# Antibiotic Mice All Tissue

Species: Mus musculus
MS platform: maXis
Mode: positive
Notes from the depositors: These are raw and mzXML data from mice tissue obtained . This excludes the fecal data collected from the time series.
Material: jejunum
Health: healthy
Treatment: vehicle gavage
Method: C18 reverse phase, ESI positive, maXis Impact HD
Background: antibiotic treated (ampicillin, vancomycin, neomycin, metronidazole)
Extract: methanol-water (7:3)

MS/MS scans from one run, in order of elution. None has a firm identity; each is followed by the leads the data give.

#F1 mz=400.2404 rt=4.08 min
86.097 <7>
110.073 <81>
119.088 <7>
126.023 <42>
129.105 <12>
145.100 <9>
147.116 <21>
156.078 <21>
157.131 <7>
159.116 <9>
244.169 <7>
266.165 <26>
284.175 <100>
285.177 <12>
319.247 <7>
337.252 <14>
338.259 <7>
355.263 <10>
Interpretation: Small ions: 86.097 C5H12N+. No confident formula. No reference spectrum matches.

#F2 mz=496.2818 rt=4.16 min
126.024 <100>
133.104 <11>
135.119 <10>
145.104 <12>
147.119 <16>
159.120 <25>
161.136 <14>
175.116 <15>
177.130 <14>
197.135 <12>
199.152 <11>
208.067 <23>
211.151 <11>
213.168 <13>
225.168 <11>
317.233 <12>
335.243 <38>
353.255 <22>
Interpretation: Small ions: 135.119 C10H15+. No confident formula. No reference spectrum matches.

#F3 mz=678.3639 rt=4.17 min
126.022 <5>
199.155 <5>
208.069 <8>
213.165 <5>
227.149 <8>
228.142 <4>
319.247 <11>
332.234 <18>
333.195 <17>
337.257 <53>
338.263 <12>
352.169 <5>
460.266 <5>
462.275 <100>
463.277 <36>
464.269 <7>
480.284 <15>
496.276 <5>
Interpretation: Ion formula probably C32H57NO12P+. Confidence 0.53.
Peak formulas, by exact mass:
- 213.165 C16H21+
- 319.247 C17H35O5+
- 332.234 C17H35NO3P+
- 460.266 C19H43NO9P+
- 464.269 C25H38NO7+

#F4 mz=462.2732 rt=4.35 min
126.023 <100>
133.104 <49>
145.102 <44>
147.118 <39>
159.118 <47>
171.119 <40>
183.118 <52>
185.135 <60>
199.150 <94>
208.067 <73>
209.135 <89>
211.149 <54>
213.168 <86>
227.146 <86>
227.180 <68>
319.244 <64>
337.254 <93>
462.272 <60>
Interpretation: Ion formula probably C26H40NO4S+. Confidence 0.64.
Peak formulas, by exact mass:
- 126.023 C2H8NO3S+
- 133.104 C7H17S+
- 145.102 C11H13+
- 147.118 C11H15+
- 159.118 C12H15+
- 171.119 C10H19S+
- 183.118 C14H15+
- 211.149 C16H19+
- 213.168 C13H25S+
- 227.180 C17H23+
- 462.272 C26H40NO4S+ precursor

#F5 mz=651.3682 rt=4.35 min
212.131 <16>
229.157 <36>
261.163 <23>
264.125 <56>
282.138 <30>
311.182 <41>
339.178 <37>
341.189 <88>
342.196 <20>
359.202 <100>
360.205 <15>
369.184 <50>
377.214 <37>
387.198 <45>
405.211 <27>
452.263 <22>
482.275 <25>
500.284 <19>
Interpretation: Ion C32H51N4O10+, likely [M+H]+ of C32H50N4O10; structure open. A better scan would help confirm this. Confidence 0.77.
Peak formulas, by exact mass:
- 264.125 C14H18NO4+
- 342.196 C23H24N3+
- 359.202 C13H31N2O9+
- 377.214 C18H33O8+
- 500.284 C25H42NO9+
Structure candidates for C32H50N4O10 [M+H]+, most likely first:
- CC(C)CC(NC(=O)C(Cc1ccccc1)NCC(=O)C(O)C(O)C(O)CO)C(=O)NC(CC(C)C)C(=O)N1CCCC1C(=O)O (in silico) 0.13
- not listed 0.87

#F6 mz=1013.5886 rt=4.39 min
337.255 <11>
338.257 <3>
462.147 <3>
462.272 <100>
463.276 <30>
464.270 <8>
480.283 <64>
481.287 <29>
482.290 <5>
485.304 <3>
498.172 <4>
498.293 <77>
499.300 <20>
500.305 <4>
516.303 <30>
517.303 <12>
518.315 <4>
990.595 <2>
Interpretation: Ion formula probably C52H89N2O13S2+. This ion alone may not settle the call. Confidence 0.60.

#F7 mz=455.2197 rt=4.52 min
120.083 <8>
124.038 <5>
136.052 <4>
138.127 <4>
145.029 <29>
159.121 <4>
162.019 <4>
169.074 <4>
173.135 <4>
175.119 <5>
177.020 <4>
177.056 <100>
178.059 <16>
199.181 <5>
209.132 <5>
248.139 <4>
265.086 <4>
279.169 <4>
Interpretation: Ion C25H31N2O6+, likely [M+H]+ of C25H30N2O6; structure open. Likely class: Cinnamic acids and derivatives. A better scan would help confirm this. Confidence 0.91.
Peak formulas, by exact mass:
- 124.038 C6H6NO2+
- 145.029 C9H5O2+
- 177.056 C10H9O3+
- 199.181 C11H23N2O+
- 209.132 C16H17+
Structure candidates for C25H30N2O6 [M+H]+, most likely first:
- COc1cc(C=CC(=O)NCCCCCNC(=O)C=Cc2ccc(O)c(OC)c2)ccc1O (in silico) 0.19
- not listed 0.81

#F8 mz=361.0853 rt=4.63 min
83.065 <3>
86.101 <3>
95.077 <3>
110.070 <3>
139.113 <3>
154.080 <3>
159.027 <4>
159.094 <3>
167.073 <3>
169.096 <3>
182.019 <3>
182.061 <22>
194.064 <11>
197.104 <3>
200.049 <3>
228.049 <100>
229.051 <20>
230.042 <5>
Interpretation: Ion C17H17N2O5S+, likely [M+H]+ of C17H16N2O5S; structure open. Confidence 0.77.
Peak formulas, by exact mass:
- 182.061 C12H8NO+
- 194.064 C10H12NOS+
- 228.049 C13H10NOS+

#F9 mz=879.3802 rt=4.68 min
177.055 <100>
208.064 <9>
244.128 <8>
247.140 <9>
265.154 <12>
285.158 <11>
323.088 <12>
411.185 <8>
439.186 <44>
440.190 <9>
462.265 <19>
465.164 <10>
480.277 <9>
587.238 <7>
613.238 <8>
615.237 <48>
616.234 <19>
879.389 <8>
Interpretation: Ion formula probably C48H55N4O12+. A better scan would help confirm this. Confidence 0.72.
Peak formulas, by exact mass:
- 177.055 C10H9O3+
- 244.128 C10H18N3O4+
- 247.140 C9H19N4O4+
- 265.154 C14H21N2O3+
- 879.389 C48H55N4O12+ precursor

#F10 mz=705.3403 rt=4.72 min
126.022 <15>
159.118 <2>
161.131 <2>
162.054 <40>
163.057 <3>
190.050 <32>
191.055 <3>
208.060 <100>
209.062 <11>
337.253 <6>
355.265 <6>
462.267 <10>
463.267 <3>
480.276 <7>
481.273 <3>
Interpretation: No confident formula. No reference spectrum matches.

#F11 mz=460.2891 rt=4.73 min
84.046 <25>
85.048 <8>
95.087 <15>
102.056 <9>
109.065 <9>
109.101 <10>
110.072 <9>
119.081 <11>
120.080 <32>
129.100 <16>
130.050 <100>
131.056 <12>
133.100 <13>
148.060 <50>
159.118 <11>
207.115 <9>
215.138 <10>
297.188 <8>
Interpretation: Ion C23H42NO8+, likely [M+H]+ of C23H41NO8; structure open. A better scan would help confirm this. Confidence 0.78.
Peak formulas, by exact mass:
- 84.046 C4H6NO+
- 95.087 C7H11+
- 102.056 C4H8NO2+
- 109.065 C7H9O+
- 109.101 C8H13+
- 120.080 C8H10N+
- 130.050 C5H8NO3+
- 133.100 C10H13+
- 148.060 C5H10NO4+
- 159.118 C12H15+
- 207.115 C16H15+
- 297.188 C20H25O2+

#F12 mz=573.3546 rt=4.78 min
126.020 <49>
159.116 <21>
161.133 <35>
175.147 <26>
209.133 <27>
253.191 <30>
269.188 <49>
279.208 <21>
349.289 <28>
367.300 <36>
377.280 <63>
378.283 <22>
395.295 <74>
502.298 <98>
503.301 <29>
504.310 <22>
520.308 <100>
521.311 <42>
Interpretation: Ion C29H53N2O7S+, likely [M+NH4]+ of C29H49NO7S; structure open. Confidence 0.89.
Peak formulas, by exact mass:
- 159.116 C12H15+
- 161.133 C12H17+
- 175.147 C13H19+
- 253.191 C14H25N2O2+
- 502.298 C29H44NO4S+ (loss of H9NO3)
- 520.308 C29H46NO5S+ (loss of 2 H2O + NH3)

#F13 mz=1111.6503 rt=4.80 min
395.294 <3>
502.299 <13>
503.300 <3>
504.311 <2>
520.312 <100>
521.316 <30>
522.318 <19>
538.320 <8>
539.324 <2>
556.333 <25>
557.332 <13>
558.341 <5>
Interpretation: Composition C58H99N2O14S2+; not identified further. This ion alone may not settle the call. Some main peaks are unassigned, so the spectrum may be mixed.

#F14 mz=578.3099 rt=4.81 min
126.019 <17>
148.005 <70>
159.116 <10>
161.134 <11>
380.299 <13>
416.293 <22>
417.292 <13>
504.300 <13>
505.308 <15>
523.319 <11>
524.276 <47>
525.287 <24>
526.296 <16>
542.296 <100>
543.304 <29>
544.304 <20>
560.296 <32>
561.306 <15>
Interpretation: Ion formula probably C29H49NNaO7S+. A better scan would help confirm this. Confidence 0.83.
Peak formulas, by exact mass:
- 126.019 C5H4NO3+
- 161.134 C12H17+

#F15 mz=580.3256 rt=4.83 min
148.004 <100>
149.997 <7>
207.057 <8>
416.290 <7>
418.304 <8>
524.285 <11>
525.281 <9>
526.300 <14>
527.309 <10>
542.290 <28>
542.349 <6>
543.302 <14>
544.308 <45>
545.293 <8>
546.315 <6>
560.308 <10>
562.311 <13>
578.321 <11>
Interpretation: Ion formula probably C29H51NNaO7S+. Confidence 0.79.
Peak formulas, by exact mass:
- 149.997 C5H5NNaOS+
- 525.281 C26H46NaO7S+ (loss of C3H5N)
- 527.309 C28H47O7S+ (loss of CH4NNa)
Structure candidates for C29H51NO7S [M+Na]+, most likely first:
- CC(CCCC(C)C1CCC2C3C(O)CC4CC(O)CCC4(C)C3CC(O)C12C)C(=O)NCCS(=O)(=O)O 0.09
- CC(CCCC(C)C1CCC2C3C(O)CC4CC(O)CC(O)C4(C)C3CCC12C)C(=O)NCCS(=O)(=O)O 0.03
- not listed 0.88
